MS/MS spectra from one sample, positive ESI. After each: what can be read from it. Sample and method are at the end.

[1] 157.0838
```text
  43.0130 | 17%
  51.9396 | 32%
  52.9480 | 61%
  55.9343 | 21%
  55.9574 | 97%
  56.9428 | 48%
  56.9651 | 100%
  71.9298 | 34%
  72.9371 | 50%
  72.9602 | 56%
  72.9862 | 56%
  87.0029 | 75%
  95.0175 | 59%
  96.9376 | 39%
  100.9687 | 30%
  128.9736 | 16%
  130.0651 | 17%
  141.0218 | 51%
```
Unassigned.

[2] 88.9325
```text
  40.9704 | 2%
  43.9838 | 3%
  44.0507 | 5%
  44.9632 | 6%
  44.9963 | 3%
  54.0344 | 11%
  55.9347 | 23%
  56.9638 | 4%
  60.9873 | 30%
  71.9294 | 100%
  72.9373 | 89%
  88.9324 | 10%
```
Reads as inorganic or metal-containing ion.

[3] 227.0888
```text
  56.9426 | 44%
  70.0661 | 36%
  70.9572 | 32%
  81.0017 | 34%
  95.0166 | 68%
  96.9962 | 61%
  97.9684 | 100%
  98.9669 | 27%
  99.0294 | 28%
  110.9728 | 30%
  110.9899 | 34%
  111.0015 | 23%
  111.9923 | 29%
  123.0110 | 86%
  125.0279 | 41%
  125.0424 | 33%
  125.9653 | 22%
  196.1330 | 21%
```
Unassigned.

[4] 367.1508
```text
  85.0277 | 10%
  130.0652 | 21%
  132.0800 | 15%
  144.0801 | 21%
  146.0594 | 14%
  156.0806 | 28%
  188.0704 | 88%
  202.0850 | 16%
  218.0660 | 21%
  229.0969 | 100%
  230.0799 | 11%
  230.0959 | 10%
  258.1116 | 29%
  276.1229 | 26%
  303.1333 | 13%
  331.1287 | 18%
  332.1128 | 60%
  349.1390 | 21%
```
Likely 1-beta-D-Glucopyranosyl-L-tryptophan, NC(Cc1cn(C2OC(CO)C(O)C(O)C2O)c2ccccc12)C(=O)O or a close isomer (C17H22N2O7, [M+H]+).
Chance of each structure for C17H22N2O7 [M+H]+: Tryptophan 2-C-mannoside, NC(Cc1c(C2OC(CO)C(O)C(O)C2O)[nH]c2ccccc12)C(=O)O (0.30); 1-beta-D-Glucopyranosyl-L-tryptophan, NC(Cc1cn(C2OC(CO)C(O)C(O)C2O)c2ccccc12)C(=O)O (0.22); O=C(O)C1Cc2c([nH]c3ccccc23)C(C(O)C(O)C(O)C(O)CO)N1 (0.03); other (0.45)
Fragment ions: m/z 85.0277 C4H5O2+; m/z 130.0652 C9H8N+; m/z 132.0800 C9H10N+; m/z 144.0801 C10H10N+; m/z 146.0594 C9H8NO+; m/z 156.0806 C11H10N+; m/z 188.0704 C11H10NO2+ (loss of C6H13NO5); m/z 218.0660 C8H12NO6+ (loss of C9H11NO); m/z 229.0969 C13H13N2O2+ (loss of C4H10O5); m/z 258.1116 C15H16NO3+ (loss of C2H7NO4); m/z 276.1229 C15H18NO4+ (loss of C2H5NO3); m/z 303.1333 C16H19N2O4+ (loss of CH2O2 + H2O); m/z 331.1287 C17H19N2O5+ (loss of 2 H2O); m/z 332.1128 C17H18NO6+ (loss of H2O + NH3); m/z 349.1390 C17H21N2O6+ (loss of H2O)

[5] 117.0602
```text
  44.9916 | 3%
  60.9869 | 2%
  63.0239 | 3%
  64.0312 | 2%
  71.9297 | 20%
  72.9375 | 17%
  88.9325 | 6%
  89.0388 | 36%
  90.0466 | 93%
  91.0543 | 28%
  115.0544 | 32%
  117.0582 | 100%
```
No confident match or formula.

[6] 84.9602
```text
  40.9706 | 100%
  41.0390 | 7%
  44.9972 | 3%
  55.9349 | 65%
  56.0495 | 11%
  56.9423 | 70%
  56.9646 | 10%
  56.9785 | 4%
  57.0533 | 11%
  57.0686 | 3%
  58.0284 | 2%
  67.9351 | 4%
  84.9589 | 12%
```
Reads as inorganic or metal-containing ion.

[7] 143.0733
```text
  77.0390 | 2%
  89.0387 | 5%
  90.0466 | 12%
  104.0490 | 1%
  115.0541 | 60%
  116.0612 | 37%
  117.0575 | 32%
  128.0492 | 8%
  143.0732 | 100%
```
Losses from the precursor: HCN to 116.0612. Fragments with one fitting formula: 128.0492 C9H6N+, 115.0541 C9H7+, 89.0387 C7H5+.

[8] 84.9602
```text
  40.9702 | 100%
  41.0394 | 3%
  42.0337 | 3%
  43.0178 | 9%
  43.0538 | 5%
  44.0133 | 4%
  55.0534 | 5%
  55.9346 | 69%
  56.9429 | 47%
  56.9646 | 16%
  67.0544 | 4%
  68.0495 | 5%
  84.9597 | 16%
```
Reads as inorganic or metal-containing ion.

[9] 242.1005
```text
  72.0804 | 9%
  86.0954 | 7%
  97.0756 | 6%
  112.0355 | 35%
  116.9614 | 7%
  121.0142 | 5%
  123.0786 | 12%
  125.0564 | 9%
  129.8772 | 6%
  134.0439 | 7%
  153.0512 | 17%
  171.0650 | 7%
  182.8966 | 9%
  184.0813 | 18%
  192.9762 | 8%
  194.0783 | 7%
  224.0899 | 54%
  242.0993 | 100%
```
[M+Na]+ of C9H17NO5; best candidate, uncertain: pantothenic acid, CC(C)(CO)C(O)C(=O)NCCC(=O)O. Class: Organooxygen compounds.
Chance of each structure for C9H17NO5 [M+Na]+: pantothenic acid, CC(C)(CO)C(O)C(=O)NCCC(=O)O (0.58); other (0.42)
Fragment ions: m/z 72.0804 C4H10N+ (loss of C5H7NaO5); m/z 86.0954 C5H12N+ (loss of C4H5NaO5); m/z 123.0786 C6H12NaO+ (loss of C3H5NO4); m/z 125.0564 C5H10NaO2+ (loss of C4H7NO3); m/z 134.0439 C4H8NO4+ (loss of C5H9NaO); m/z 153.0512 C6H10NaO3+ (loss of C3H7NO2); m/z 171.0650 C8H11O4+ (loss of CH6NNaO); m/z 194.0783 C8H13NNaO3+ (loss of CH4O2); m/z 224.0899 C9H15NNaO4+ (loss of H2O); m/z 242.0993 C9H17NNaO5+ precursor

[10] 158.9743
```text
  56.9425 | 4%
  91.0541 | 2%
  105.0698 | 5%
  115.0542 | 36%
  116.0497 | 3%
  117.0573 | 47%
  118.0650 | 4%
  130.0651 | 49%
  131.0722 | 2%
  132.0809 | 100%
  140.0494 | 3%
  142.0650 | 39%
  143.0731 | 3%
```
Reads as inorganic or metal-containing ion. This scan alone may not settle the call.

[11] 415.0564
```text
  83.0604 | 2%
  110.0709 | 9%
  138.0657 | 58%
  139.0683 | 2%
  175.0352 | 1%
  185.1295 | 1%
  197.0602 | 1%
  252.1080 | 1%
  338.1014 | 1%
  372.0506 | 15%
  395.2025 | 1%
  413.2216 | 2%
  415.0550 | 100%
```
Fragments with one fitting formula: 138.0657 C6H8N3O+, 110.0709 C5H8N3+.

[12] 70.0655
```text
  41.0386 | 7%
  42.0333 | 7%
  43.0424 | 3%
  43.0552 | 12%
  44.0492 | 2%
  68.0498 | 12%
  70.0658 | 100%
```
Ion C4H8N+, likely [M+H]+ of C4H7N; structure open.

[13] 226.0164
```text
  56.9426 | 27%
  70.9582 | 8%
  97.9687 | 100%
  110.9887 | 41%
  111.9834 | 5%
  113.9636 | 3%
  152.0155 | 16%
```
Reads as inorganic or metal-containing ion.

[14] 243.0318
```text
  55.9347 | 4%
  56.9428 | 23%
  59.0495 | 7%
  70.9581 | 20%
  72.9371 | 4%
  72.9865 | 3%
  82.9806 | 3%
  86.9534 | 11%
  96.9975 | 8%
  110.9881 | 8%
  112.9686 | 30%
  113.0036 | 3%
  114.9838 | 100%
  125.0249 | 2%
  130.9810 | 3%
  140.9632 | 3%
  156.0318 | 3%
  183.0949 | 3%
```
Reads as inorganic or metal-containing ion.

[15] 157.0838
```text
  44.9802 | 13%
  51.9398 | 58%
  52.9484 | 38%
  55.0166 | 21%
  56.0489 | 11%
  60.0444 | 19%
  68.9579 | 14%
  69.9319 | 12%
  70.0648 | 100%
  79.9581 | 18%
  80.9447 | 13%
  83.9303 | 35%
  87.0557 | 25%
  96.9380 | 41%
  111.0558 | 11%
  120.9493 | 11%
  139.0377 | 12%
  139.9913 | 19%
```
Fragments with one fitting formula: 87.0557 C3H7N2O+.

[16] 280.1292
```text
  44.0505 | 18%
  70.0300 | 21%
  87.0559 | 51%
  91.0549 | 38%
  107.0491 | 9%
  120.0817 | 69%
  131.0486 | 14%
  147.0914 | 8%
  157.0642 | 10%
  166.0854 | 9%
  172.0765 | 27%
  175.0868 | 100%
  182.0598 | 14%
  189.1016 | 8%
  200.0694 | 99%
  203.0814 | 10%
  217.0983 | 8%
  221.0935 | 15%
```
Fragments with one fitting formula: 157.0642 C11H9O+, 147.0914 C9H11N2+, 131.0486 C9H7O+, 107.0491 C7H7O+.

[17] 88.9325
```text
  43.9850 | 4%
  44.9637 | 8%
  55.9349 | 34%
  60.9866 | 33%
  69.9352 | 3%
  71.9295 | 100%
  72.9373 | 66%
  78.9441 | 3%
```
Reads as inorganic or metal-containing ion.

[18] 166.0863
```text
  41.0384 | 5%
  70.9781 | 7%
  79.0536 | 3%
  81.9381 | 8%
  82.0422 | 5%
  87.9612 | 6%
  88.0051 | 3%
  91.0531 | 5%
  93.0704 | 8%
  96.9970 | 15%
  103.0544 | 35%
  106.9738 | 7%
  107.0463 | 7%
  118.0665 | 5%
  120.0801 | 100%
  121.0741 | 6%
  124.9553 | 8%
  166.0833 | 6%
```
Losses from the precursor: CH2O2 to 120.0801. Fragments with one fitting formula: 120.0801 C8H10N+, 103.0544 C8H7+, 41.0384 C3H5+. Possible markers: 120.0801 (phenylalanine immonium).

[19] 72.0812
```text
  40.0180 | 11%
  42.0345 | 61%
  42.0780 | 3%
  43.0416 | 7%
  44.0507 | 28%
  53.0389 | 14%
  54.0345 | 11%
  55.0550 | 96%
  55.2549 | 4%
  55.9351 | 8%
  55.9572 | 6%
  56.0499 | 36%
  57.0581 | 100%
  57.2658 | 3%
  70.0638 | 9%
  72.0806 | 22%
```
Best ion formula, uncertain: C4H10N+. This spectrum alone may not be enough to confirm it.
Fragment ions: m/z 42.0345 C2H4N+ (loss of C2H6); m/z 55.0550 C4H7+ (loss of NH3); m/z 56.0499 C3H6N+ (loss of CH4); m/z 72.0806 C4H10N+ precursor

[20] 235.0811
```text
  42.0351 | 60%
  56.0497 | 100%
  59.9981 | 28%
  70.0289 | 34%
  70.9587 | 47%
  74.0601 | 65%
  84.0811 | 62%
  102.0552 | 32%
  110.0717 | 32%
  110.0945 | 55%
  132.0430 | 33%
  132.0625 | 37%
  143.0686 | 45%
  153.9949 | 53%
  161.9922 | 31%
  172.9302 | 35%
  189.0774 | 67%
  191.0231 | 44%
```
Fragments with one fitting formula: 102.0552 C4H8NO2+, 84.0811 C5H10N+, 74.0601 C3H8NO+, 70.0289 C3H4NO+, 56.0497 C3H6N+. Possible markers: 84.0811 (lysine or pipecolate immonium).

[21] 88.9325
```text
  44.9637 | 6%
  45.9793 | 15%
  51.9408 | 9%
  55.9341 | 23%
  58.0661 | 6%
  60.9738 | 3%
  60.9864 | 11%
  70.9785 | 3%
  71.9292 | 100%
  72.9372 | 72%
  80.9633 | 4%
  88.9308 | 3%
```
Reads as inorganic or metal-containing ion.

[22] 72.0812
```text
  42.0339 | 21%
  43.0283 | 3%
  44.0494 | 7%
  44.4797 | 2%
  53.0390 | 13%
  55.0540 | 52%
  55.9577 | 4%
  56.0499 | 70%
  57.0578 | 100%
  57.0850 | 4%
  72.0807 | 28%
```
Ion C4H10N+, likely [M+H]+ of C4H9N; structure open.
Fragment ions: m/z 42.0339 C2H4N+ (loss of C2H6); m/z 44.0494 C2H6N+ (loss of C2H4); m/z 55.0540 C4H7+ (loss of NH3); m/z 56.0499 C3H6N+ (loss of CH4); m/z 72.0807 C4H10N+ precursor

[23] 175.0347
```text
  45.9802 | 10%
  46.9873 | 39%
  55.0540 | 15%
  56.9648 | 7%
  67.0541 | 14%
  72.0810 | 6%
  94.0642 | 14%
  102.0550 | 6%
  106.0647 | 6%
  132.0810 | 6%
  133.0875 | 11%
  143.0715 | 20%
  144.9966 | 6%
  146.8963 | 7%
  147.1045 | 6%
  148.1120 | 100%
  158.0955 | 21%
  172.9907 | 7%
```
Fragments with one fitting formula: 67.0541 C5H7+, 55.0540 C4H7+.

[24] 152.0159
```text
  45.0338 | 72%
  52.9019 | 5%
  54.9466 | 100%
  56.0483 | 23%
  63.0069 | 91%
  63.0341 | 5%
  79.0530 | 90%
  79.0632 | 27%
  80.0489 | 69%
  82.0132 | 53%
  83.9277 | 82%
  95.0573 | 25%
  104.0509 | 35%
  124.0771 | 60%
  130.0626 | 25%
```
Fragments with one fitting formula: 80.0489 C5H6N+.

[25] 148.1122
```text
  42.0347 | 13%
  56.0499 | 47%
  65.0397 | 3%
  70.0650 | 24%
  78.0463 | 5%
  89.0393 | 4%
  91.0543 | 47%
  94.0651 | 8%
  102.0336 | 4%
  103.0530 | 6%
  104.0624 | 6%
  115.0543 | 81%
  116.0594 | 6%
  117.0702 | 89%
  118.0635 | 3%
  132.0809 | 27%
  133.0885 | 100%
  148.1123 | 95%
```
Ion formula C10H14N+; adduct and structure open.
Chance of each structure: Ephedrine, CNC(C)C(O)c1ccccc1 as [M+H-H2O]+ (0.30); N-methyl-1-phenylprop-1-en-2-amine, CNC(C)=Cc1ccccc1 as [M+H]+ (0.11); N-methyl-1-phenylcyclopropan-1-amine, CNC1(c2ccccc2)CC1 as [M+H]+ (0.10); other (0.49)
Fragment ions: m/z 42.0347 C2H4N+ (loss of C8H10); m/z 56.0499 C3H6N+ (loss of C7H8); m/z 70.0650 C4H8N+ (loss of C6H6); m/z 91.0543 C7H7+ (loss of C3H7N); m/z 94.0651 C6H8N+ (loss of C4H6); m/z 117.0702 C9H9+ (loss of CH5N); m/z 132.0809 C9H10N+ (loss of CH4); m/z 148.1123 C10H14N+ precursor

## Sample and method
Sample origin: Homo sapiens
Mass spectrometer: 6545 Q-TOF LC/MS
Dose: 25 uL injection
Dataset: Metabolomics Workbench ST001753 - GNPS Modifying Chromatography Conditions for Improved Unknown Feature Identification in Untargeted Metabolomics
